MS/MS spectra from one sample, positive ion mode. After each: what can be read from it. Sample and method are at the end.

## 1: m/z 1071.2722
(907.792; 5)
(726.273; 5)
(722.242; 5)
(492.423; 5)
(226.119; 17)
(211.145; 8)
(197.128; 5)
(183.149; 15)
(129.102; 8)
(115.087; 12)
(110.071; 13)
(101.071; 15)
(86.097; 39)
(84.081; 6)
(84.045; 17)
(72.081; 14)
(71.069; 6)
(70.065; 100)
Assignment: Small ions: 129.102 C6H13N2O+, 115.087 C5H11N2O+, 110.071 C5H8N3+, 101.071 C4H9N2O+, 86.097 C5H12N+, 84.081 C5H10N+, 84.045 C4H6NO+, 72.081 C4H10N+, 70.065 C4H8N+. Observed at 4.6 min.

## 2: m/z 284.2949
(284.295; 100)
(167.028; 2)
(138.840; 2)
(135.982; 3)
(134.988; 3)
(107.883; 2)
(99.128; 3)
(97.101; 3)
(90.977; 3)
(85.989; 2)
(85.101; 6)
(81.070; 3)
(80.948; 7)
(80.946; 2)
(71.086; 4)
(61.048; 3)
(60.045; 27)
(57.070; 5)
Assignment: C18H38NO+; most likely C18H37NO as [M+H]+. No structure assigned. (p = 0.87). Observed at 6.7 min.
Peaks: 284.295 precursor | 97.101 C7H13+ | 85.101 C6H13+ | 81.070 C6H9+ | 71.086 C5H11+ | 60.045 C2H6NO+ | 57.070 C4H9+

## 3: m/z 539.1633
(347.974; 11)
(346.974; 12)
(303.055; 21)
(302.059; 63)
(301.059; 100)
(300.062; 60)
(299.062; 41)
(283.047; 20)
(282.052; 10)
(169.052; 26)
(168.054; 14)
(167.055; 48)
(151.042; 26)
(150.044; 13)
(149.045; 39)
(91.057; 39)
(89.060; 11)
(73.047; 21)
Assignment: Small ions: 149.045 C5H9O5+, 89.060 C4H9O2+. Observed at 6.9 min.

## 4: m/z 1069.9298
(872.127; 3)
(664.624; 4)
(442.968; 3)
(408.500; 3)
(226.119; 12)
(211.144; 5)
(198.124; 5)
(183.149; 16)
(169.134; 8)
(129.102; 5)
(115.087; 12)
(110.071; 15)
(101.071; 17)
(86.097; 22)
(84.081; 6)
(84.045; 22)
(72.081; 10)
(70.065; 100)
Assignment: Small ions: 169.134 C9H17N2O+, 115.087 C5H11N2O+, 110.071 C5H8N3+, 101.071 C4H9N2O+, 86.097 C5H12N+, 84.081 C5H10N+, 84.045 C4H6NO+, 72.081 C4H10N+, 70.065 C4H8N+. Observed at 4.3 min.

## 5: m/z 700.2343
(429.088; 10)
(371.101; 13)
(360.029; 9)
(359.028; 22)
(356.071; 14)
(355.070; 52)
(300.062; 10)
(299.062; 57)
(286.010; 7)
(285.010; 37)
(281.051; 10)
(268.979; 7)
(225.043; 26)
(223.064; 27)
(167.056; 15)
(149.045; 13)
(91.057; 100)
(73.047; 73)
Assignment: Likely siloxane background ion. (p = 0.95). Observed at 7.3 min.

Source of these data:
Species: Homo sapiens
Instrument: Q Exactive
Material: human milk
